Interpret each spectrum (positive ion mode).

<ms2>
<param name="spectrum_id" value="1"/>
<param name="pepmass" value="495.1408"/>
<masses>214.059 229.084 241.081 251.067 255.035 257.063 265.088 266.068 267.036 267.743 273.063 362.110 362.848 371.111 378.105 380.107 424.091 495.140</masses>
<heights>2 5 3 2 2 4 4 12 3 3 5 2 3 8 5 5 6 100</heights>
<ann>"" "" "" "C14H12NaO3+" "" "C9H14NaO7+" "C17H13O3+" "" "" "" "" "" "" "" "" "" "" "C28H24NaO7+ (precursor)"</ann>
</ms2>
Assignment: Best ion formula, uncertain: C28H24NaO7+. This ion alone may not settle the call. Confidence 0.87. RT = 328 s

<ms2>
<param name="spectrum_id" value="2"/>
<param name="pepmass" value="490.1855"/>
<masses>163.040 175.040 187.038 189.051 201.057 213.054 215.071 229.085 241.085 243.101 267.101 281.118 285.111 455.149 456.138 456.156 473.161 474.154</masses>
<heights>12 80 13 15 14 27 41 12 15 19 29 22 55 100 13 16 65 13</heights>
<ann>"C9H7O3+" "C10H7O3+" "C11H7O3+" "" "" "C13H9O3+" "C13H11O3+" "C14H13O3+" "C15H13O3+" "C15H15O3+" "C17H15O3+" "C18H17O3+" "C17H17O4+" "C28H23O6+" "" "" "C28H25O7+" "C27H24NO7+"</ann>
</ms2>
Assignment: Best ion formula, uncertain: C28H28NO7+. Confidence 0.89. RT = 328 s

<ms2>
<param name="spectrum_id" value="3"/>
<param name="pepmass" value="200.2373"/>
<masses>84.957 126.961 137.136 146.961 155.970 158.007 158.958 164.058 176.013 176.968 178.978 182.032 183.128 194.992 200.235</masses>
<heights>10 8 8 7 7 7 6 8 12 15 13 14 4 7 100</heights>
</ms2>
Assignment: Best ion formula, uncertain: C13H30N+. This scan alone may not settle the call. RT = 330 s

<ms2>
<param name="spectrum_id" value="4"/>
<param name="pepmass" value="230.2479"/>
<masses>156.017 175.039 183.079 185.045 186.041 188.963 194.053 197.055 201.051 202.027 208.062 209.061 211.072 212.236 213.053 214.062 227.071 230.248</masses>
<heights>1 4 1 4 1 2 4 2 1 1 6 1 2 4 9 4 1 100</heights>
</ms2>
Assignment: Best ion formula, uncertain: C14H32NO+. RT = 349 s

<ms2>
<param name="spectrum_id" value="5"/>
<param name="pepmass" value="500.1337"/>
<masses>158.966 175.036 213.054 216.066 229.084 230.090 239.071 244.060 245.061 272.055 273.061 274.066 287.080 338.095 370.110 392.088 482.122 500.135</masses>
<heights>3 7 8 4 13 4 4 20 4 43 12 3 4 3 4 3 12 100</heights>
<ann>"" "" "C13H9O3+" "C12H10NO3+" "C14H13O3+" "" "C15H11O3+" "C13H10NO4+" "" "C14H10NO5+" "" "" "" "" "C23H16NO4+" "" "C28H20NO7+" "C28H22NO8+ (precursor)"</ann>
</ms2>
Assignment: Likely formula C28H21NO8 ([M+H]+, ion C28H22NO8+). Confidence 0.74. RT = 354 s.
Structure candidates for C28H21NO8 [M+H]+, most likely first: 9% COc1cc(O)c2c(=O)c3ccc4c(c3[nH]c2c1)OCC(C)(C=Cc1c(O)ccc2ccc(=O)oc12)O4 (in silico); 6% Cn1c2cc(O)cc(O)c2c(=O)c2ccc3c(c21)OCC(C)(C=Cc1c(O)ccc2ccc(=O)oc12)O3 (in silico); 85% not listed

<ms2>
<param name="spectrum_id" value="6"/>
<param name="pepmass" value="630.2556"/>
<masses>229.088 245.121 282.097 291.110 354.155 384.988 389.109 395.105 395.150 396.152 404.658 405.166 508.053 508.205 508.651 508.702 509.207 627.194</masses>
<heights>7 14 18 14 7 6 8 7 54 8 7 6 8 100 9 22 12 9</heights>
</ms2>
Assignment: Formula candidates: C32H40NO12+, score 0.15. RT = 401 s

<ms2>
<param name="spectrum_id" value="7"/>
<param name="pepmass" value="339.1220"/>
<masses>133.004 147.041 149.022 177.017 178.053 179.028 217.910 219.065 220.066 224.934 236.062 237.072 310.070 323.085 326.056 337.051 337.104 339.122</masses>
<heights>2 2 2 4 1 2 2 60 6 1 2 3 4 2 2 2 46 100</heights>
<ann>"" "" "" "C9H5O4+" "" "" "" "C12H11O4+" "" "" "" "" "" "" "" "" "" "C20H19O5+ (precursor)"</ann>
</ms2>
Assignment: Likely formula C20H18O5 ([M+H]+, ion C20H19O5+). This scan alone may not settle the call. Confidence 0.93. RT = 404 s.
Structure candidates for C20H18O5 [M+H]+, most likely first: 8% CC1(C)C=Cc2c(cc(O)c(C(=O)C=Cc3ccc(O)cc3)c2O)O1; 3% CC1(C)C=Cc2c(cc(O)c3c2OC(c2ccc(O)cc2)CC3=O)O1; 89% not listed

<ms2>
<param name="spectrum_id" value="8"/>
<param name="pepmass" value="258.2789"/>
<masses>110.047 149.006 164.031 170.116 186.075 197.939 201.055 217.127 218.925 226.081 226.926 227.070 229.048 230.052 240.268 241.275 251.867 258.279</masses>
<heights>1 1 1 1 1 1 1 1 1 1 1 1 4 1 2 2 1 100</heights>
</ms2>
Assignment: Best ion formula, uncertain: C16H36NO+. This scan alone may not settle the call. RT = 409 s

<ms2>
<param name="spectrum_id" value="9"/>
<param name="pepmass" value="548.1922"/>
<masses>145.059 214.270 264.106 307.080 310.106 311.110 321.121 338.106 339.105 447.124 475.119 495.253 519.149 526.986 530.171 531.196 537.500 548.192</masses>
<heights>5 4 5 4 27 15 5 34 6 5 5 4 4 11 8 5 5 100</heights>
<ann>"" "" "C10H18NO7+" "C15H15O7+" "C18H16NO4+" "C15H19O7+" "" "" "C16H19O8+" "C29H19O5+" "" "" "" "" "" "" "" "C30H30NO9+ (precursor)"</ann>
</ms2>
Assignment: Likely formula C30H29NO9 ([M+H]+, ion C30H30NO9+). This scan alone may not settle the call. Confidence 0.85. RT = 419 s.
Structure candidates for C30H29NO9 [M+H]+, most likely first: 26% COc1cc(C2Oc3ccc4c(=O)c5c(O)cc6c(c5n(C)c4c3OC2CO)C=CC(C)(C)O6)cc(OC)c1O; 74% not listed

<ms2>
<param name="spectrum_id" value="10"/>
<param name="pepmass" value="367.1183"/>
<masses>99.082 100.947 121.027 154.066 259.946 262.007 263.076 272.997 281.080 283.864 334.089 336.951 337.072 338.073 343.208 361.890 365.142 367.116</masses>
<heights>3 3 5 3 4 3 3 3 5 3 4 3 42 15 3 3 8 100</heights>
<ann>"C6H11O+" "" "" "" "" "" "" "" "C17H13O4+" "" "" "" "C19H13O6+" "" "" "" "" "C21H19O6+ (precursor)"</ann>
</ms2>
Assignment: Likely formula C21H18O6 ([M+H]+, ion C21H19O6+). Confidence 0.80. RT = 427 s

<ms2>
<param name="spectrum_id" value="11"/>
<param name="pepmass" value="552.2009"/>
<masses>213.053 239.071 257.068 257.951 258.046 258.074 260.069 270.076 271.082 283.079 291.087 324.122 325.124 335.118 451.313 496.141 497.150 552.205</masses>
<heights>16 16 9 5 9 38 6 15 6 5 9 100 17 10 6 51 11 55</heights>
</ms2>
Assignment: Formula candidates: C33H30NO7+, score 0.26. Neutral losses: C4H8 to 496.141. RT = 443 s

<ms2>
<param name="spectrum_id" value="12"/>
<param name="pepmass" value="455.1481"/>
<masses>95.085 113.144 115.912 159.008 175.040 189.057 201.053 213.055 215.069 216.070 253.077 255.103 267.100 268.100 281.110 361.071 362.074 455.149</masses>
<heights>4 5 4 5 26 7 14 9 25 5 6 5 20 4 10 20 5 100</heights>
<ann>"C7H11+" "" "" "" "C10H7O3+" "" "C12H9O3+" "C13H9O3+" "C13H11O3+" "" "" "C16H15O3+" "C17H15O3+" "" "" "C21H13O6+" "" "C28H23O6+ (precursor)"</ann>
</ms2>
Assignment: Best ion formula, uncertain: C28H23O6+. This ion alone may not settle the call. Confidence 0.67. RT = 445 s

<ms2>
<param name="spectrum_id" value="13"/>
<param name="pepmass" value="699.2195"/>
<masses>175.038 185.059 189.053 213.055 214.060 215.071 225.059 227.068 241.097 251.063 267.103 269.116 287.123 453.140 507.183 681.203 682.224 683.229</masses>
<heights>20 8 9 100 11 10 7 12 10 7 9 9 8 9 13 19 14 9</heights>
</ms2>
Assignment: Formula candidates: C25H39N4O19+, score 0.30; C37H35N2O12+, score 0.12. RT = 447 s

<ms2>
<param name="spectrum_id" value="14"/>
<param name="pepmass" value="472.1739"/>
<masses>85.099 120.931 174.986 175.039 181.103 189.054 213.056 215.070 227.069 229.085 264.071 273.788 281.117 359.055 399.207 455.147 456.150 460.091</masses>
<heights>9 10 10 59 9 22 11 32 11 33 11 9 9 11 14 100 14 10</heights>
<ann>"" "" "" "C10H7O3+" "" "C11H9O3+" "C13H9O3+" "C13H11O3+" "C14H11O3+" "C14H13O3+" "" "" "C18H17O3+" "C21H11O6+" "" "C28H23O6+" "" ""</ann>
</ms2>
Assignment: Best ion formula, uncertain: C28H26NO6+. Confidence 0.72. RT = 447 s.
Structure candidates for C28H22O6 [M+NH4]+, most likely first: 25% epsilon-viniferin, Oc1ccc(C=Cc2cc(O)cc3c2C(c2cc(O)cc(O)c2)C(c2ccc(O)cc2)O3)cc1; 3% delta-viniferin, Oc1ccc(C2Oc3ccc(C=Cc4cc(O)cc(O)c4)cc3C2c2cc(O)cc(O)c2)cc1; 72% not listed

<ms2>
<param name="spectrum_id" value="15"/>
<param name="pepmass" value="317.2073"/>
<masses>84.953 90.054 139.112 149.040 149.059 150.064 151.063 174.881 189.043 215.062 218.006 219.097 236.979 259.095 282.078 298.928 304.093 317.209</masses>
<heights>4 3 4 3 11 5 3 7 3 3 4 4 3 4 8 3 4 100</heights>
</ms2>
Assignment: Ion formula C18H30NaO3+; adduct and structure open. This ion alone may not settle the call. RT = 449 s

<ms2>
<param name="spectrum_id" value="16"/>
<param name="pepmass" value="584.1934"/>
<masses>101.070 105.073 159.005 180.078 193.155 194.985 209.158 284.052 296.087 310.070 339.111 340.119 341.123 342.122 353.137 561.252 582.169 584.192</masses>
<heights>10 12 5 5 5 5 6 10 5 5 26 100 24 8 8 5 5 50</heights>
<ann>"" "" "" "" "" "" "" "" "" "C17H12NO5+" "" "C19H18NO5+" "" "" "C21H21O5+" "" "" "C33H30NO9+ (precursor)"</ann>
</ms2>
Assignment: Tentatively Cn1c2c(OC3c4c(ccc5ccc(=O)oc45)OC(C)(C)C3O)c(O)ccc2c(=O)c2c(O)cc3c(c21)C=CC(C)(C)O3 or a related isomer (C33H29NO9, [M+H]+). Likely class: Quinolines and derivatives. This scan alone may not settle the call. Confidence 0.51. RT = 464 s.
Structure candidates for C33H29NO9 [M+H]+, most likely first: 37% Cn1c2c(OC3c4c(ccc5ccc(=O)oc45)OC(C)(C)C3O)c(O)ccc2c(=O)c2c(O)cc3c(c21)C=CC(C)(C)O3; 63% not listed

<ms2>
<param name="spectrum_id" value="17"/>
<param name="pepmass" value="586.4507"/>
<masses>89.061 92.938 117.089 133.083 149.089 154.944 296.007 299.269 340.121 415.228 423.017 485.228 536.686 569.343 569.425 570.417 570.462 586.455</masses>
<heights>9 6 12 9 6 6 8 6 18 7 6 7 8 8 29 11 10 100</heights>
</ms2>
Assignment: Best ion formula, uncertain: C29H64NO10+. This spectrum alone may not be enough to confirm it. RT = 471 s

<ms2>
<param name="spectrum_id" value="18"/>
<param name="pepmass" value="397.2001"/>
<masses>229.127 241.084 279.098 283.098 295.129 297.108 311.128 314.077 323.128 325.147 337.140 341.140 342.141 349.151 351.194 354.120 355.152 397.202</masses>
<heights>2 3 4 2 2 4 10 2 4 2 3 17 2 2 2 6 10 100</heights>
<ann>"" "C15H13O3+" "" "C17H15O4+" "" "" "C19H19O4+" "" "C20H19O4+" "" "C21H21O4+" "C20H21O5+" "" "" "C23H27O3+" "" "C21H23O5+" "C24H29O5+ (precursor)"</ann>
</ms2>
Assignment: Best ion formula, uncertain: C24H29O5+. Confidence 0.57. RT = 478 s

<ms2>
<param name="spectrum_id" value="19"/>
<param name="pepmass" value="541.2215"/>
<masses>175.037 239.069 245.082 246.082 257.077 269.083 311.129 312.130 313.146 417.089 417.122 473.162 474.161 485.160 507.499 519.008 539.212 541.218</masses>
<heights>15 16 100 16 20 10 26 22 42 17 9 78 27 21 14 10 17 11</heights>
<ann>"" "C15H11O3+" "C14H13O4+" "" "" "C16H13O4+" "C19H19O4+" "" "" "" "" "C28H25O7+" "" "C29H25O7+" "" "" "" ""</ann>
</ms2>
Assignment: Likely formula C33H32O7 ([M+H]+, ion C33H33O7+). This scan alone may not settle the call. Confidence 0.91. RT = 504 s

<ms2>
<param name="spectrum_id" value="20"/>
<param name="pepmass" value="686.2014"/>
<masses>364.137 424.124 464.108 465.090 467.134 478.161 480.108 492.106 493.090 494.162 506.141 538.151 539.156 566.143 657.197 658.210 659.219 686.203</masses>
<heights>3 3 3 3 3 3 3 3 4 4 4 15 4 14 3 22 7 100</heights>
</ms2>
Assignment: Neutral losses: CO to 658.210, C6H12O6 to 506.141. RT = 513 s

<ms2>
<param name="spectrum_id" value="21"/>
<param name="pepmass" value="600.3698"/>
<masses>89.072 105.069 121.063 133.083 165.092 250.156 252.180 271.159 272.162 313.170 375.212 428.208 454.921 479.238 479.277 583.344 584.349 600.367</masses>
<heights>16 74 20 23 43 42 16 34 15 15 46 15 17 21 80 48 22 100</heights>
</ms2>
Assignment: Neutral losses: NH3 to 583.344. By mass alone: 89.072 C3H9N2O+. RT = 544 s

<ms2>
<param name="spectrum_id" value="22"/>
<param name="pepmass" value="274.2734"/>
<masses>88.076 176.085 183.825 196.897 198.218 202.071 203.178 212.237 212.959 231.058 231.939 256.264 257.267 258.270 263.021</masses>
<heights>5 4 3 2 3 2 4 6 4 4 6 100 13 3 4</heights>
<ann>"C4H10NO+" "" "" "" "" "" "" "C14H30N+" "" "" "" "C16H34NO+" "" "" ""</ann>
</ms2>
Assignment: Best ion formula, uncertain: C16H36NO2+. This scan alone may not settle the call. Confidence 0.88. RT = 548 s

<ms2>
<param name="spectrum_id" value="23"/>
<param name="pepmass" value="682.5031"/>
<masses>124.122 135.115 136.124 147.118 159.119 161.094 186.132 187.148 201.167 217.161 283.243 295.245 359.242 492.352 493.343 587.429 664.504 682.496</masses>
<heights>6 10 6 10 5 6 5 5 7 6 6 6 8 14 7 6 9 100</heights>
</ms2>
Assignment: Best ion formula, uncertain: C42H68NO6+. RT = 577 s

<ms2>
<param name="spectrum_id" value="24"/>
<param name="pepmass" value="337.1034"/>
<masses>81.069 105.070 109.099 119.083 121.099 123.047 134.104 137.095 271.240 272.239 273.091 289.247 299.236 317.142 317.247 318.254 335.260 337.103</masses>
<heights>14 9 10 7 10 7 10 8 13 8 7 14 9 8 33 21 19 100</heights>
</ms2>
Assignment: By mass alone: 105.070 C8H9+. RT = 583 s

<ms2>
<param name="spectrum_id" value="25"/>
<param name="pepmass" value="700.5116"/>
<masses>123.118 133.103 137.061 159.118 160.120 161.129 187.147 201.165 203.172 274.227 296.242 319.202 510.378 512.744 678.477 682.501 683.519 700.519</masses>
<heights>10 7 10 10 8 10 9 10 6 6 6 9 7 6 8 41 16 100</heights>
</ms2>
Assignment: Neutral losses: H2O to 682.501. By mass alone: 159.118 C12H15+, 123.118 C9H15+. RT = 586 s

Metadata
Organism: Citrus sinensis
Instrument: maXis 4G
Study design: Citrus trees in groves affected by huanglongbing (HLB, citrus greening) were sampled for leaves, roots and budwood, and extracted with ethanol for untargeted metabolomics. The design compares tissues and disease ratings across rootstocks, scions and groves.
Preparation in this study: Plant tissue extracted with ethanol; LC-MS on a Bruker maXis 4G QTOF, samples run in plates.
This injection: hlb disease rating: 3; strain: Ruby Red; material: Roots; health: Sick; genotype: rootstock: 897 (Cleo x Flying Dragon Trifoliate)
Title: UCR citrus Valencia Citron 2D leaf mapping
